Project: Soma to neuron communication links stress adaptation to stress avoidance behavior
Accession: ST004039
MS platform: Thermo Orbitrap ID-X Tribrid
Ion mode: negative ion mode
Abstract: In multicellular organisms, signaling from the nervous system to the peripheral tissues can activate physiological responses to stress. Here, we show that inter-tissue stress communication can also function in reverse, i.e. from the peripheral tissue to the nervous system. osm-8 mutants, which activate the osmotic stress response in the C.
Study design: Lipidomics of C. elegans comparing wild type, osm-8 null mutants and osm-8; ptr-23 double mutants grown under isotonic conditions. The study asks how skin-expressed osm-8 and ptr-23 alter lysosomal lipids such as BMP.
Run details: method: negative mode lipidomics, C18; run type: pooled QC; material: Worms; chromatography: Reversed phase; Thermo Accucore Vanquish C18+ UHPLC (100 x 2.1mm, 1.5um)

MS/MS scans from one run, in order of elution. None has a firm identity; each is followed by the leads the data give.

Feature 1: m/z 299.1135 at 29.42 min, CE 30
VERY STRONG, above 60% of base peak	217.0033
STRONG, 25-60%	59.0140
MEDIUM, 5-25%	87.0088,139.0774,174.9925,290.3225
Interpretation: Best ion formula, uncertain: C14H19O7-. Another ion of the same compound would help confirm this. The spectrum may be mixed.

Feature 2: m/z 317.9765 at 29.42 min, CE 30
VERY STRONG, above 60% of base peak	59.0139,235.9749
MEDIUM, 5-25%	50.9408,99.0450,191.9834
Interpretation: Likely salt cluster ion: C6H11NO8PNaK-. A better scan would help confirm this. Estimated probability 0.93. The spectrum may be mixed.

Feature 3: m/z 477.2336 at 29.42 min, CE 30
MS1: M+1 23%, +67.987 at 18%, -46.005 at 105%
VERY STRONG, above 60% of base peak	59.0138 [C2H3O2-]
STRONG, 25-60%	61.9884,260.7625
MEDIUM, 5-25%	57.0346 [C3H5O-]
Interpretation: Best ion formula, uncertain: C22H37O11-. A better scan would help confirm this. Estimated probability 0.73.

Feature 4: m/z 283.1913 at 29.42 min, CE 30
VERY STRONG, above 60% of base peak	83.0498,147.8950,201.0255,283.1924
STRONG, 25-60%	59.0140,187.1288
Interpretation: Best ion formula, uncertain: C16H27O4-. The spectrum may be mixed.

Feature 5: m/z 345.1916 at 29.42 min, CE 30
VERY STRONG, above 60% of base peak	59.0139 [C2H3O2-]
STRONG, 25-60%	87.0086 [C3H3O3-],95.0288,113.0606 [C6H9O2-]
Interpretation: The ion is C17H29O7-. A better scan would help confirm this. Estimated probability 0.96. The spectrum may be mixed.

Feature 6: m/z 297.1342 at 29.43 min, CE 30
VERY STRONG, above 60% of base peak	121.0299 [C7H5O2- (loss of C8H16O4)],244.8977
Interpretation: Best ion formula, uncertain: C15H21O6-. A better scan would help confirm this. Estimated probability 0.84. The spectrum may be mixed.

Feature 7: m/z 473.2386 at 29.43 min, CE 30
VERY STRONG, above 60% of base peak	59.0138 [C2H3O2-],87.0085 [C3H3O3-],99.0450 [C5H7O2-]
STRONG, 25-60%	54.8979,63.0529
Interpretation: Best ion formula, uncertain: C23H37O10-. Estimated probability 0.64. The spectrum may be mixed.

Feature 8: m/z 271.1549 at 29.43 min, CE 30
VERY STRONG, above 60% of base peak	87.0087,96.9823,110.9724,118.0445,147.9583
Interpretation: Best ion formula, uncertain: C14H23O5-. A better scan would help confirm this. The spectrum may be mixed.

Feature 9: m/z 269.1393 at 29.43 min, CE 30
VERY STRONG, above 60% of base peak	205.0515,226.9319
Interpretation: Best ion formula, uncertain: C14H21O5-. A better scan would help confirm this. The spectrum may be mixed.

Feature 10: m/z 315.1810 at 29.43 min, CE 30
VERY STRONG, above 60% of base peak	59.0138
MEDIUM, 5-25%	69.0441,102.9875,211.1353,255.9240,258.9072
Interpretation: Best ion formula, uncertain: C16H27O6-. The spectrum may be mixed.

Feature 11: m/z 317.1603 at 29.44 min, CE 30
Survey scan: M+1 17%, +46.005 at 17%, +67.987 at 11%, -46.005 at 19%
VERY STRONG, above 60% of base peak	59.0137 [C2H3O2-]
STRONG, 25-60%	99.0453 [C5H7O2-],234.9761
MEDIUM, 5-25%	87.0088 [C3H3O3-],113.0607 [C6H9O2-],143.0712 [C7H11O3- (loss of C8H14O4)],154.9117,235.9743,257.1397 [C13H21O5- (loss of C2H4O2)],317.1612 [C15H25O7- precursor]
Interpretation: Best ion formula, uncertain: C15H25O7-. Estimated probability 0.84.

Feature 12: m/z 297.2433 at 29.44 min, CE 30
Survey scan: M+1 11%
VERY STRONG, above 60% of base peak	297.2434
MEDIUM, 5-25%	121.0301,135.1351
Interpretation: The ion is C18H33O3-. A better scan would help confirm this.

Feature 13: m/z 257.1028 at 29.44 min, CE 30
VERY STRONG, above 60% of base peak	87.0085 [C3H3O3- (loss of C9H14O3)],257.1054 [C12H17O6- precursor]
STRONG, 25-60%	73.0294 [C3H5O2- (loss of C9H12O4)],76.0328 [C6H4-•],155.0704 [C8H11O3- (loss of C4H6O3)],200.0007
Interpretation: Best ion formula, uncertain: C12H17O6-. Estimated probability 0.64. The spectrum may be mixed.

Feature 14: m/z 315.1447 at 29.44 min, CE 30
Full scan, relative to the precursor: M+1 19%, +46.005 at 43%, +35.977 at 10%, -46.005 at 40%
VERY STRONG, above 60% of base peak	59.0139 [C2H3O2-]
MEDIUM, 5-25%	87.0088 [C3H3O3-],189.9931,243.2419,268.2233,287.0271
Interpretation: The ion is C15H23O7-. A better scan would help confirm this. Estimated probability 0.93.

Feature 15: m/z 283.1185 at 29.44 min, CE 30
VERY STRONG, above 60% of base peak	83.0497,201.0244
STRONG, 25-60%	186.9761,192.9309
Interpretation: Best ion formula, uncertain: C14H19O6-. A better scan would help confirm this. The spectrum may be mixed.

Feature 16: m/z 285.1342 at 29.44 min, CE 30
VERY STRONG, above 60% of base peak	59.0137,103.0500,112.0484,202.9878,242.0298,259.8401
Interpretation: The ion is C14H21O6-. A better scan would help confirm this. The spectrum may be mixed.

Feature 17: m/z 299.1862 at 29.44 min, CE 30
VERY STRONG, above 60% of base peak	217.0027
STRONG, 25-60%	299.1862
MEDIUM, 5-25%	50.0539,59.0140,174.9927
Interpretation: Best ion formula, uncertain: C16H27O5-. Another ion of the same compound would help confirm this. Some main peaks are unassigned, so the spectrum may be mixed. The spectrum may be mixed.

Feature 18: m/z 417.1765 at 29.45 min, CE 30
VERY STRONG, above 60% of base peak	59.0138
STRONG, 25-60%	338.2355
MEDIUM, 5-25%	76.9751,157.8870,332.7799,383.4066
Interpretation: The ion is C19H29O10-. A better scan would help confirm this. Some main peaks are unassigned, so the spectrum may be mixed. The spectrum may be mixed.

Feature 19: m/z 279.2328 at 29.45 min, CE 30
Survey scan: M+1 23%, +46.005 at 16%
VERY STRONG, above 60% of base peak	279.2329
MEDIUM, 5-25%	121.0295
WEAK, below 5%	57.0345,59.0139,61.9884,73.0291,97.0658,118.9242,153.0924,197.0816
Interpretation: The ion is C18H31O2-.

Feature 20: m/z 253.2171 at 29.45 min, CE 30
VERY STRONG, above 60% of base peak	253.2174 [C16H29O2- precursor]
MEDIUM, 5-25%	135.0386,209.1553 [C13H21O2- (loss of C3H8)],231.9633
Interpretation: Likely formula C16H30O2 ([M-H]-, ion C16H29O2-). Estimated probability 0.82. The spectrum may be mixed.

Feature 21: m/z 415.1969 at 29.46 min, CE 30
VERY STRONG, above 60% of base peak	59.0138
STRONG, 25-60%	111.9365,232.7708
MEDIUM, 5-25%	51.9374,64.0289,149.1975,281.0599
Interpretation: The ion is C20H31O9-. A better scan would help confirm this. Some main peaks are unassigned, so the spectrum may be mixed. The spectrum may be mixed.

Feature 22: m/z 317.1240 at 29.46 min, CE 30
VERY STRONG, above 60% of base peak	59.0138 [C2H3O2-]
STRONG, 25-60%	57.0348 [C3H5O-],234.9757,235.9737
MEDIUM, 5-25%	67.8830,87.0089 [C3H3O3-],99.0453 [C5H7O2-],141.0161
Interpretation: The ion is C14H21O8-. A better scan would help confirm this. Estimated probability 0.96. The spectrum may be mixed.

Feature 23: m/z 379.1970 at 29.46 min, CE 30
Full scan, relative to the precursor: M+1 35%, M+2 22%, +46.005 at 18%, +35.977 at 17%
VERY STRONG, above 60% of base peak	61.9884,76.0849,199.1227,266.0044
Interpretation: Best ion formula, uncertain: C17H31O9-. A better scan would help confirm this. Some main peaks are unassigned, so the spectrum may be mixed.

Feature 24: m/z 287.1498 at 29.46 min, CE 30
VERY STRONG, above 60% of base peak	59.0139 [C2H3O2-]
MEDIUM, 5-25%	129.8875,248.7897
Interpretation: Best ion formula, uncertain: C14H23O6-. Estimated probability 0.89. The spectrum may be mixed.

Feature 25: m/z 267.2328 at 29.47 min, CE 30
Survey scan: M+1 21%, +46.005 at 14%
VERY STRONG, above 60% of base peak	267.2329 [C17H31O2- precursor]
WEAK, below 5%	57.0345 [C3H5O-],59.0138 [C2H3O2-],87.0085,97.0659 [C6H9O- (loss of C11H22O)],123.0811 [C8H11O- (loss of C9H20O)],165.0917,185.1175,223.1348,223.1706 [C14H23O2- (loss of C3H8)]
Interpretation: Likely formula C17H32O2 ([M-H]-, ion C17H31O2-). Estimated probability 0.86.

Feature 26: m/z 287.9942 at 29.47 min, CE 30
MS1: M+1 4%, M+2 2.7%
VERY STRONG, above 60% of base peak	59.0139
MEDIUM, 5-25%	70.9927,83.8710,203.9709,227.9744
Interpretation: Mass differences fit C2H4O2 to 227.9744. Ranked ion formulas (unconfirmed): C8H8N3O5P2-, score 0.34.

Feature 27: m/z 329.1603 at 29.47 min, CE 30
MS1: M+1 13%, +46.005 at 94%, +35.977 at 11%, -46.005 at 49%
VERY STRONG, above 60% of base peak	59.0138 [C2H3O2-]
STRONG, 25-60%	113.0612 [C6H9O2-],329.1609 [C16H25O7- precursor]
MEDIUM, 5-25%	71.0300
Interpretation: Best ion formula, uncertain: C16H25O7-. Estimated probability 0.67.

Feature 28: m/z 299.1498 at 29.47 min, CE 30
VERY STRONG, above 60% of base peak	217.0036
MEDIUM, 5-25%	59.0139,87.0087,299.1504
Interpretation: Best ion formula, uncertain: C15H23O6-. Another ion of the same compound would help confirm this. Some main peaks are unassigned, so the spectrum may be mixed. The spectrum may be mixed.

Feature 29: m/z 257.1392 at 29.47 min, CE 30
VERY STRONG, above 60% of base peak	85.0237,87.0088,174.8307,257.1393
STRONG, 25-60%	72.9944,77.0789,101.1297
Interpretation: The ion is C13H21O5-. A better scan would help confirm this. The spectrum may be mixed.

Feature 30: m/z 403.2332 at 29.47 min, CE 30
VERY STRONG, above 60% of base peak	59.0138 [C2H3O2-]
STRONG, 25-60%	101.0817,129.1201,258.8667,336.2162
Interpretation: Best ion formula, uncertain: C20H35O8-. Estimated probability 0.90. The spectrum may be mixed.
